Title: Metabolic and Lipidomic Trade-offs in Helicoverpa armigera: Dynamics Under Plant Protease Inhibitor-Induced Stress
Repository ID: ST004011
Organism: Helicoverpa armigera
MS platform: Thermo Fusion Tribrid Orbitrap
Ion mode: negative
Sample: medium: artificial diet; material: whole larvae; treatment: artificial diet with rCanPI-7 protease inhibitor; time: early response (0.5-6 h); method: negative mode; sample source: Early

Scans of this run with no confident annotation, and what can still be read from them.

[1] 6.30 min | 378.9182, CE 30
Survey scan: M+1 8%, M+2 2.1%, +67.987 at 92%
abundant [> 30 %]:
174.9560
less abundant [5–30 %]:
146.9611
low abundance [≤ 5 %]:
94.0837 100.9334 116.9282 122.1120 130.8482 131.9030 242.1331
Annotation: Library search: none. Ranked ion formulas (unconfirmed): C7H9BrClN2O9- 0.68. Assuming C7H9BrClN2O9-: fragments: 174.9560 C4ClN2O4-, 146.9611 C3ClN2O3-.

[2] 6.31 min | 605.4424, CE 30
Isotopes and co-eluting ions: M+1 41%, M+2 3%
abundant [> 30 %]:
293.2121 [C18H29O3-] 605.4422 [C36H61O7- precursor]
less abundant [5–30 %]:
112.9852 151.0014 171.1021 [C9H15O3-] 176.0243 253.8421 311.2226 [C18H31O4-] 317.3359 513.8124
Annotation: Best ion formula, uncertain: C36H61O7-. This scan alone may not settle the call.

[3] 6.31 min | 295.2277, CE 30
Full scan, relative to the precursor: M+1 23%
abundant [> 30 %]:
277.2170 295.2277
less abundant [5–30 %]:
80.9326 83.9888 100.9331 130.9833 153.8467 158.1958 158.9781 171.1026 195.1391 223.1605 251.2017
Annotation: The ion is C18H31O3-.

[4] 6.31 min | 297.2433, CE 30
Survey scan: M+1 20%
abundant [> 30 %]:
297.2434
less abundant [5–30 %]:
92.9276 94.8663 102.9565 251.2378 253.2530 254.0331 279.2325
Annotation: Best ion formula, uncertain: C18H33O3-.

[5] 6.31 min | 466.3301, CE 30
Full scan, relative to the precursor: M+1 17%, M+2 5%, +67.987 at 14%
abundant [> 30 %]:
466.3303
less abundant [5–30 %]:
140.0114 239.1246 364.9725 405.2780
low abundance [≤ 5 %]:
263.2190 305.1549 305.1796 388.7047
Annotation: Best ion formula, uncertain: C23H49NO6P-.

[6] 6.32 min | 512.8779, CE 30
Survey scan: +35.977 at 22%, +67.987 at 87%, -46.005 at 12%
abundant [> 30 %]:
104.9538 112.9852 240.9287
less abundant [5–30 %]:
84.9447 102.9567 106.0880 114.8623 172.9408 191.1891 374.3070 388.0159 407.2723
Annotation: Reads as inorganic or metal-containing ion.

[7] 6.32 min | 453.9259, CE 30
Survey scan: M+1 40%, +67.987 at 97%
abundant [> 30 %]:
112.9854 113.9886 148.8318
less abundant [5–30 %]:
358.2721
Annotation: Reads as inorganic or metal-containing ion.

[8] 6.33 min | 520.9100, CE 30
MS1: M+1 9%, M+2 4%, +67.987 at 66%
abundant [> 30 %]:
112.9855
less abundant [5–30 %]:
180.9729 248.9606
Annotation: Reads as inorganic or metal-containing ion.

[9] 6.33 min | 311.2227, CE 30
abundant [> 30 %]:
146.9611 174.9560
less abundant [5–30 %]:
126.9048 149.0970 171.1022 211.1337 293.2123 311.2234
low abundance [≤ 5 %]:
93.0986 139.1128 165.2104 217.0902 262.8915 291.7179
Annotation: Best ion formula, uncertain: C18H31O4-. Much of the strong signal is not assigned to this ion. The spectrum may be mixed.

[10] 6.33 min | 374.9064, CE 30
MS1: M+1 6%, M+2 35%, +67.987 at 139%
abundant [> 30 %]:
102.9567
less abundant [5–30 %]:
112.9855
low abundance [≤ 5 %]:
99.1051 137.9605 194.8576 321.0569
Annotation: Reads as inorganic or metal-containing ion.

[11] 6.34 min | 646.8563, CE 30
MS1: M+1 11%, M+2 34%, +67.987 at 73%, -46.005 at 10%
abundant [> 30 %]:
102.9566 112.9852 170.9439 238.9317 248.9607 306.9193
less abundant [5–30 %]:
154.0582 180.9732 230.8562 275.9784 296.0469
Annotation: Reads as inorganic or metal-containing ion.

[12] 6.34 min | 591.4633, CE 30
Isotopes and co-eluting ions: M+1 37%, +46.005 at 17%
abundant [> 30 %]:
591.4622 [C36H63O6- precursor]
less abundant [5–30 %]:
87.1024 112.9852 211.1328 [C12H19O3-] 295.2286 [C18H31O3-] 573.4519 [C36H61O5- (H2O lost)]
Annotation: Best ion formula, uncertain: C36H63O6-. This scan alone may not settle the call.

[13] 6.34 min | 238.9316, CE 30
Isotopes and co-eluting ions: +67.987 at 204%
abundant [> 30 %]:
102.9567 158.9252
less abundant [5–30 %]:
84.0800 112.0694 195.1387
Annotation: Reads as inorganic or metal-containing ion. This scan alone may not settle the call.

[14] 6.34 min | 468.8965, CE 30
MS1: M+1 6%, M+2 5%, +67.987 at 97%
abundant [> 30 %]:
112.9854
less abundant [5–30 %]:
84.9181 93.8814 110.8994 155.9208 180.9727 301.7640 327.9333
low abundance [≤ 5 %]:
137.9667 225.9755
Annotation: Reads as inorganic or metal-containing ion.

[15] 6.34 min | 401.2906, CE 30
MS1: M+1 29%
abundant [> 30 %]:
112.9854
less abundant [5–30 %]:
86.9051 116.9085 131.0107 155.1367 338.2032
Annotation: Best ion formula, uncertain: C22H41O6-. This scan alone may not settle the call. Much of the strong signal is not assigned to this ion.

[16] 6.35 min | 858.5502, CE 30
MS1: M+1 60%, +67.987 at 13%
abundant [> 30 %]:
279.2328 [C18H31O2-] 311.2220 [C18H31O4-]
less abundant [5–30 %]:
78.0431 80.0038 92.9281 138.0918 [C8H12NO-] 145.8794 296.0548 322.7982 372.2605 488.1986 548.8237 678.7153 798.5275 [C43H77NO10P- (C2H4O2 lost)]
Annotation: A weak lead: PC 36:4;O2, C44H80NO10P, [M+HCOO]-.

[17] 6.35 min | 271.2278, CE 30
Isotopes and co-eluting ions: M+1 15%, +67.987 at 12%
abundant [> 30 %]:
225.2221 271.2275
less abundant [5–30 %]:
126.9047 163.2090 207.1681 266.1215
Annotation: The ion is C16H31O3-.

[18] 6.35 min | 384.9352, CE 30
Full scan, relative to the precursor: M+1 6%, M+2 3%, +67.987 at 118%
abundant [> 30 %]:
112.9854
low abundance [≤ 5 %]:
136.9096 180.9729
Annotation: Reads as salt cluster ion (C6O6F9Na2-).

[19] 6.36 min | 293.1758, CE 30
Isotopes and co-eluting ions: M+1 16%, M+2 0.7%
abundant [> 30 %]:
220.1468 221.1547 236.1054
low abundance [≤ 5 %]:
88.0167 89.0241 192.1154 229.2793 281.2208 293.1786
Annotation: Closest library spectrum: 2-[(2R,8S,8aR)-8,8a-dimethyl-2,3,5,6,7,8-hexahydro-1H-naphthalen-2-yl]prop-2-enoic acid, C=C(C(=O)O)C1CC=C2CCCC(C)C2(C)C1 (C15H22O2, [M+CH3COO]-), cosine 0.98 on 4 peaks; too weak to name it. Ranked ion formulas (unconfirmed): C17H25O4- 0.89.

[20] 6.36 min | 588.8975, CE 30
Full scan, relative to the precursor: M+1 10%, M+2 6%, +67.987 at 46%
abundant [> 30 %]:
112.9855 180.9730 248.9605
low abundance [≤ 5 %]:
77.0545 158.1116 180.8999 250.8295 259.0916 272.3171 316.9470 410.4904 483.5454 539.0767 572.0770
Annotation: Reads as inorganic or metal-containing ion.

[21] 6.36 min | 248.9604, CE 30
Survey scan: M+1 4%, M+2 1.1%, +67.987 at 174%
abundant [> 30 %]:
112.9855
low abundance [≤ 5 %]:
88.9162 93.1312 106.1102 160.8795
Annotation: Reads as inorganic or metal-containing ion.

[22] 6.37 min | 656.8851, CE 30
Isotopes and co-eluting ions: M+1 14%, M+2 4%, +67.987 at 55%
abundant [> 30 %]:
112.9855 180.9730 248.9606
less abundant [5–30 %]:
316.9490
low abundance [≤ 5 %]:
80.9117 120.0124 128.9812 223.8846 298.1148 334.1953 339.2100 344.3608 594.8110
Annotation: Reads as inorganic or metal-containing ion.

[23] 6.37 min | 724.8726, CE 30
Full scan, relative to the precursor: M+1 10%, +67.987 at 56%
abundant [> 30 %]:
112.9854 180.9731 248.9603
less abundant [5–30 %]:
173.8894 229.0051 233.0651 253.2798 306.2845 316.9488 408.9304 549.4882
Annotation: Reads as salt cluster ion (C11H7O18F6Na8-).

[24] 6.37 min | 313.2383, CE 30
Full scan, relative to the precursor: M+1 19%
abundant [> 30 %]:
183.1391 [C11H19O2-] 201.1132 [C10H17O4-] 313.2387 [C18H33O4- precursor]
less abundant [5–30 %]:
75.0084 [C2H3O3-] 99.0812 [C6H11O-] 126.9047 129.0915 [C7H13O2-] 144.8954 161.1856 176.9009 176.9100 195.1864 255.2335 [C16H31O2- (C2H2O2 lost)] 295.2279 [C18H31O3- (H2O lost)]
Annotation: Likely formula C18H34O4 ([M-H]-, ion C18H33O4-).

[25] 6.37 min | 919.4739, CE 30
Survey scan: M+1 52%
abundant [> 30 %]:
152.9957 [C3H6O5P-]
less abundant [5–30 %]:
91.1231 97.1064 161.1059 166.1318 404.8683 782.8904
Annotation: Best ion formula, uncertain: C45H77O15P2-.
Candidates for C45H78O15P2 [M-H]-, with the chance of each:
  CCC=CC=CC=CC=CC=CCCCC(=O)OCC(O)COP(=O)(O)OCC(O)COP(=O)(O)OCC(O)COC(=O)CCCCCCCCCC=CCCCCCCCC: 8%
  CCC=CC=CC=CC=CC=CCCCCCC(=O)OCC(O)COP(=O)(O)OCC(O)COP(=O)(O)OCC(O)COC(=O)CCCCCCCCCC=CCCCCCC: 3%
  none of these: 89%

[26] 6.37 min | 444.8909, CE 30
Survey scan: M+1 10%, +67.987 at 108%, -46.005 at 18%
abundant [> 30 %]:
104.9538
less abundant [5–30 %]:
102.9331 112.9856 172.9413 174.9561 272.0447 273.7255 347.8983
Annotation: Reads as inorganic or metal-containing ion.

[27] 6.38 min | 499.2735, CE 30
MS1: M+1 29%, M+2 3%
abundant [> 30 %]:
283.2644 [C18H35O2-] 499.2737 [C26H43O7S- precursor]
low abundance [≤ 5 %]:
79.9572 80.9651 158.9781 419.3165
Annotation: Best ion formula, uncertain: C26H43O7S-.

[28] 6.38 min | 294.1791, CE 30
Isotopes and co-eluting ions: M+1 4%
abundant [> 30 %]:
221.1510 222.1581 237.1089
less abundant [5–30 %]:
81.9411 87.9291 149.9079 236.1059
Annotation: The ion is C17H25O4-. What was isolated is the M+1 isotope of that ion.

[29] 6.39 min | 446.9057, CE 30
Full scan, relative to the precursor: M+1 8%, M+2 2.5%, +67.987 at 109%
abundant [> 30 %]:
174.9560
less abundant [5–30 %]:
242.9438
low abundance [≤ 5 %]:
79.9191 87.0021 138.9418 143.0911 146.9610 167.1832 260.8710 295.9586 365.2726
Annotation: Reads as inorganic or metal-containing ion. This scan alone may not settle the call.
